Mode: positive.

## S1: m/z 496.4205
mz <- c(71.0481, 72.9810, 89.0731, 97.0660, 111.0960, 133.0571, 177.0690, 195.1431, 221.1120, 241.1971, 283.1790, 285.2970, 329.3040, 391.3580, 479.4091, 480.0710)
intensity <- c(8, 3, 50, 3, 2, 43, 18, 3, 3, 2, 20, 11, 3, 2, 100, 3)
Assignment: Composition C26H58NO7+; not identified further. This scan alone may not settle the call. Some main peaks are unassigned, so the spectrum may be mixed. Observed at 218 s.

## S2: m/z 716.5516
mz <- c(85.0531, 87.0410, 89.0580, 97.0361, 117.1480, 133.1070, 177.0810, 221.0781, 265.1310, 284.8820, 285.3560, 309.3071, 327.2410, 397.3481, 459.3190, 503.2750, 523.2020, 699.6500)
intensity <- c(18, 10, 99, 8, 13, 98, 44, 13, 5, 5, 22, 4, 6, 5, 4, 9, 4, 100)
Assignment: Ion formula probably C36H78NO12+. This scan alone may not settle the call. Observed at 191 s.

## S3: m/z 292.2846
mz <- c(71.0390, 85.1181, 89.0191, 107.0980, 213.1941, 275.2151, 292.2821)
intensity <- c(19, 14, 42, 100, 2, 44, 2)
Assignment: Composition C16H38NO3+; not identified further. This scan alone may not settle the call. Some main peaks are unassigned, so the spectrum may be mixed. Observed at 192 s.

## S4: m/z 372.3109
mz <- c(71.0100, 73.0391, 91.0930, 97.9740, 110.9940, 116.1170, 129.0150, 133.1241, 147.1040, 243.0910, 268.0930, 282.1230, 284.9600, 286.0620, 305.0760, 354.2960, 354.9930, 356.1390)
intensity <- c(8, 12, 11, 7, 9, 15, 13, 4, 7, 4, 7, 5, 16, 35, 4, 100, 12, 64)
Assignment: Ion formula probably C21H42NO4+. Some main peaks are unassigned, so the spectrum may be mixed. Observed at 199 s.

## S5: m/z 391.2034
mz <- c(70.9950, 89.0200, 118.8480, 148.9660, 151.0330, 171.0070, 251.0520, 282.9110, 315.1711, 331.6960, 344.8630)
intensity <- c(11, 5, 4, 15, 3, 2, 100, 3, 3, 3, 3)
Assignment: Ion formula probably C22H32O4P+. Some main peaks are unassigned, so the spectrum may be mixed. Observed at 200 s.

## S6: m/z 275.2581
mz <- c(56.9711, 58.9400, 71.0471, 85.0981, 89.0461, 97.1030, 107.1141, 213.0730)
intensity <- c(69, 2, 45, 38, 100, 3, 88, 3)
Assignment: Composition C16H35O3+; not identified further. This scan alone may not settle the call. Some main peaks are unassigned, so the spectrum may be mixed. Observed at 195 s.

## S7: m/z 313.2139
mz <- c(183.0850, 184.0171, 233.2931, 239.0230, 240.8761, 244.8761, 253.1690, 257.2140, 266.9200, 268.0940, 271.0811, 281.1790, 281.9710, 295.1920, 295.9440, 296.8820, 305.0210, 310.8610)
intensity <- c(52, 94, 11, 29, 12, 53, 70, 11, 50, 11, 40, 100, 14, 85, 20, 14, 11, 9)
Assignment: Composition C16H34KO3+; not identified further. Another ion of the same compound would help confirm this. Some main peaks are unassigned, so the spectrum may be mixed. Observed at 200 s.

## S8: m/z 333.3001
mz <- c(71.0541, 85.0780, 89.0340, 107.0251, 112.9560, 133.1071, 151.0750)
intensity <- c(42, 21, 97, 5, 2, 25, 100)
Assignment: Composition C19H41O4+; not identified further. This scan alone may not settle the call. Some main peaks are unassigned, so the spectrum may be mixed. Observed at 197 s.

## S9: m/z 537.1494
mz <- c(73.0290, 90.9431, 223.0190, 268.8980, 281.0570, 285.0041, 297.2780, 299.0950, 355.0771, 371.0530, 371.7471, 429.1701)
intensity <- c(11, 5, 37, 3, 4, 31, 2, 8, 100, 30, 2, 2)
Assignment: Likely siloxane background ion. This scan alone may not settle the call. Observed at 203 s.

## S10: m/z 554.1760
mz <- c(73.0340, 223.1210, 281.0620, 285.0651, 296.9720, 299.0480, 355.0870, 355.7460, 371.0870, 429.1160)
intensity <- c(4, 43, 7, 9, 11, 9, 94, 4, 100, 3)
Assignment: Likely siloxane background ion. This scan alone may not settle the call. Observed at 197 s.

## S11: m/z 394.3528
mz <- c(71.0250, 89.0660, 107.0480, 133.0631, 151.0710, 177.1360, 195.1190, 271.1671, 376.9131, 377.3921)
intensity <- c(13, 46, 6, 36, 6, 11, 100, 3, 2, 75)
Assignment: Composition C21H48NO5+; not identified further. This scan alone may not settle the call. Some main peaks are unassigned, so the spectrum may be mixed. Observed at 191 s.

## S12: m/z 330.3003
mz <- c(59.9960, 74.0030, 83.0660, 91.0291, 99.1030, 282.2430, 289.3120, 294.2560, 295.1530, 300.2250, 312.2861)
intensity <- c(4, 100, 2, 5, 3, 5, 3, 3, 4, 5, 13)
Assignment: Ion formula probably C19H40NO3+. Observed at 199 s.

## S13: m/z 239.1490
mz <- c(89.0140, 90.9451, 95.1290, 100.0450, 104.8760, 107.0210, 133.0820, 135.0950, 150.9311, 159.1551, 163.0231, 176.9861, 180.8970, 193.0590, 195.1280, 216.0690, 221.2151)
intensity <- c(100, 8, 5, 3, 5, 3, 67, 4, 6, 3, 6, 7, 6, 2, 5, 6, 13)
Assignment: Ion formula probably C10H23O6+. Possibly formed in the source. Some main peaks are unassigned, so the spectrum may be mixed. Observed at 192 s.

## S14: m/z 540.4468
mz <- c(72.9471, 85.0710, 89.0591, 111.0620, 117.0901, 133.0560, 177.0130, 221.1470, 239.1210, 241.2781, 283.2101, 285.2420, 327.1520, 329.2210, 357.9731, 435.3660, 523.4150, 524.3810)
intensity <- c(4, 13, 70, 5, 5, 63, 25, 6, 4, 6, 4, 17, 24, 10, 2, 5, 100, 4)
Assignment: Composition C28H62NO8+; not identified further. This scan alone may not settle the call. Observed at 207 s.

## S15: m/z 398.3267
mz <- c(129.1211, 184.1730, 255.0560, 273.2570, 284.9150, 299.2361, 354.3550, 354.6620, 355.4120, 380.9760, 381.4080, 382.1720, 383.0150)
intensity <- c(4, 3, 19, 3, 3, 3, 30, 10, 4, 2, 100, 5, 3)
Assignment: Ion formula probably C23H44NO4+. Another ion of the same compound would help confirm this. Some main peaks are unassigned, so the spectrum may be mixed. Observed at 202 s.

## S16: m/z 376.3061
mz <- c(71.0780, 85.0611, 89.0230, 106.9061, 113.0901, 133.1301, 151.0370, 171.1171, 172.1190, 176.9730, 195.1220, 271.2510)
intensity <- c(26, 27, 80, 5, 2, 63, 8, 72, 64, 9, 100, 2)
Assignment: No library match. No confident formula. Fragments with one fitting formula: 172.1190 C6H14N5O+, 89.0230 C3H5O3+. Observed at 193 s.

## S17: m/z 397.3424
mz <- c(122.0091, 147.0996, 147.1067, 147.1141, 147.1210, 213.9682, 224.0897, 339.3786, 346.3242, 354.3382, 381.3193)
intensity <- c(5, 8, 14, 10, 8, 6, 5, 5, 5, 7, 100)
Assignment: Composition C23H45N2O3+; not identified further. Another ion of the same compound would help confirm this. Some main peaks are unassigned, so the spectrum may be mixed. Observed at 219 s.

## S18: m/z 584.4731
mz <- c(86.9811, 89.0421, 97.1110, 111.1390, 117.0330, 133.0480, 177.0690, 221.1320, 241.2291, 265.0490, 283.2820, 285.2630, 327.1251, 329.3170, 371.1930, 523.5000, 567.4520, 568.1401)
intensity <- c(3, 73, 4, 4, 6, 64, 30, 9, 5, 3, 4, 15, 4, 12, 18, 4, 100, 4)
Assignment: Composition C30H66NO9+; not identified further. This scan alone may not settle the call. Observed at 204 s.

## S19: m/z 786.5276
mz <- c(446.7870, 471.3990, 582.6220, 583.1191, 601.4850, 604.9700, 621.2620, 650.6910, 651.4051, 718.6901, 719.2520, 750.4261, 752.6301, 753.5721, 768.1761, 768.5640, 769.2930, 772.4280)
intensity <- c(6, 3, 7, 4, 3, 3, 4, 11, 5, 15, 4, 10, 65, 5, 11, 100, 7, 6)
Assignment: Ion formula probably C42H77NO10P+. Some main peaks are unassigned, so the spectrum may be mixed. Observed at 222 s.

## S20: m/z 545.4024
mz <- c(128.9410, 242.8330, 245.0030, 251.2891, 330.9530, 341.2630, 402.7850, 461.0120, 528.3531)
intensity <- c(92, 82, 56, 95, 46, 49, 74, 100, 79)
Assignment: Ion formula probably C28H58NaO8+. Another ion of the same compound would help confirm this. Observed at 206 s.

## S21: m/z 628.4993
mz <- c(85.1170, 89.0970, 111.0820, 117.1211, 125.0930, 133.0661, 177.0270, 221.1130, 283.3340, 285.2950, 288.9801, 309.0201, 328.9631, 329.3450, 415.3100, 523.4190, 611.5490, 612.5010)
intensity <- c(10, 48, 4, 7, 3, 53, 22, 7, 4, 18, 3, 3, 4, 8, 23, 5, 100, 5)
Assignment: Composition C32H70NO10+; not identified further. This scan alone may not settle the call. Observed at 191 s.

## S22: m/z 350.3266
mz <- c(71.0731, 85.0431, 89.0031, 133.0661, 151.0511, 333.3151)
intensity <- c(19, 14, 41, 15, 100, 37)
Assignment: Composition C19H44NO4+; not identified further. This scan alone may not settle the call. Some main peaks are unassigned, so the spectrum may be mixed. Observed at 195 s.

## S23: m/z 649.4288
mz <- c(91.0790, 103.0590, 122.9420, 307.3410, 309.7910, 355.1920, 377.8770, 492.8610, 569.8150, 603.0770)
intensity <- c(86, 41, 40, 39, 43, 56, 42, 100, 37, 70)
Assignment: Composition C32H66KO10+; not identified further. Another ion of the same compound would help confirm this. Observed at 198 s.

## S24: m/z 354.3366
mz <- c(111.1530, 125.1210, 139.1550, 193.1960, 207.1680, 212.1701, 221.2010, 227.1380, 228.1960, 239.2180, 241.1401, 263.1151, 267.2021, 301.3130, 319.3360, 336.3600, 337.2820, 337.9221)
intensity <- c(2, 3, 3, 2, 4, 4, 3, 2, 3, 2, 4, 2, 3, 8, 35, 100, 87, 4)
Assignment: Ion formula probably C22H44NO2+. Some main peaks are unassigned, so the spectrum may be mixed. Observed at 220 s.

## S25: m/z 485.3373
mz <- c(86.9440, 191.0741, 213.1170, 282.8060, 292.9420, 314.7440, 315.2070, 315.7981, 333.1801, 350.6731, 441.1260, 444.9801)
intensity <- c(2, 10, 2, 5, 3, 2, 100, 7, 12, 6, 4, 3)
ann <- c(NA, NA, NA, NA, NA, NA, "C19H27N2O2+", NA, "C18H25N2O4+", NA, NA, NA)
Assignment: Ion formula probably C29H45N2O4+. Observed at 207 s.

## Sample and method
Organism or sample type: Komagataella phaffii
Mass spectrometer: Orbitrap ID-X
Study design: Lipidomics of the yeast Komagataella phaffii by reverse-phase LC-MS/MS and MSn on an Orbitrap ID-X. The data set serves lipid annotation using MS3 fragmentation; no experimental groups are compared.
Sample metadata: material: yeast cells; method: reverse phase, positive mode, MSn (MS3) on Orbitrap ID-X
Dataset: Komagataella phaffii lipids RP IDX
